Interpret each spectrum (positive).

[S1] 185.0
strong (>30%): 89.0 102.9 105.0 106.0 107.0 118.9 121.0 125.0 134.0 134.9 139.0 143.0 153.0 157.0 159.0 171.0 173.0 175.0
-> Reads as inorganic or metal-containing ion. Confidence 0.65. Elutes at 2.3 min.

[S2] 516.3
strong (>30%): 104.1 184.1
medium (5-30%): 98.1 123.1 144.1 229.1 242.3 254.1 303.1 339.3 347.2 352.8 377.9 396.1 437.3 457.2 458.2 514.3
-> Main product ions: 457.2 C23H38O7P+, 347.2 C16H28O6P+, 184.1 C5H15NO4P+, 104.1 C5H14NO+. Best ion formula, uncertain: C26H47NO7P+. Elutes at 6.0 min.

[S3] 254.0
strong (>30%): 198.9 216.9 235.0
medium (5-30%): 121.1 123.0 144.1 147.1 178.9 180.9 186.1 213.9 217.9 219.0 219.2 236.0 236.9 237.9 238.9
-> Reads as inorganic or metal-containing ion. Confidence 0.65. Elutes at 1.4 min.

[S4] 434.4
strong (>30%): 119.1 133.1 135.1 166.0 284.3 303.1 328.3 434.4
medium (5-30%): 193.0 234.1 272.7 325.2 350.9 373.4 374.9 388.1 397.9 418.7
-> The ion is C24H52NO5+. A better scan would help confirm this. Elutes at 5.6 min.

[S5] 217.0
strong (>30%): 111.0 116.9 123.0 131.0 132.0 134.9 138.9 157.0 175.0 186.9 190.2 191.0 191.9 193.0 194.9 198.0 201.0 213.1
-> Reads as inorganic or metal-containing ion. Confidence 0.65. Elutes at 2.1 min.

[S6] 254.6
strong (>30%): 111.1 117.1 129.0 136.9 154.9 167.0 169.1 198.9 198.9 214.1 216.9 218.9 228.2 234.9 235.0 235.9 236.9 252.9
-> Reads as inorganic or metal-containing ion. Confidence 0.65. Elutes at 6.5 min.

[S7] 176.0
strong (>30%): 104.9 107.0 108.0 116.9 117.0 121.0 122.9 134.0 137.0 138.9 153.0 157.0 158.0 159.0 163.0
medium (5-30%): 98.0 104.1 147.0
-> Reads as inorganic or metal-containing ion. Confidence 0.65. Elutes at 3.1 min.

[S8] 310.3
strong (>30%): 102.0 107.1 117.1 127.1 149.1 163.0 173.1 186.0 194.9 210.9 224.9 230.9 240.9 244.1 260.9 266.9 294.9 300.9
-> Best ion formula, uncertain: C19H36NO2+. Elutes at 5.3 min.

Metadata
Organism listed for the study: Bryozoan and Tunicates
Acquired on: maXis
Study design: Extracts of bryozoan and tunicate invertebrates from a reef were profiled by UPLC-MS/MS for molecular networking.
Preparation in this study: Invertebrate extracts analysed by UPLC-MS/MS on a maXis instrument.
Method: UPLC-MS/MS, maXis
Material: invertebrate extract (bryozoan or tunicate)
Study: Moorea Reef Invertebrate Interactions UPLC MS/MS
Tags: SILAC, Yeast
Repository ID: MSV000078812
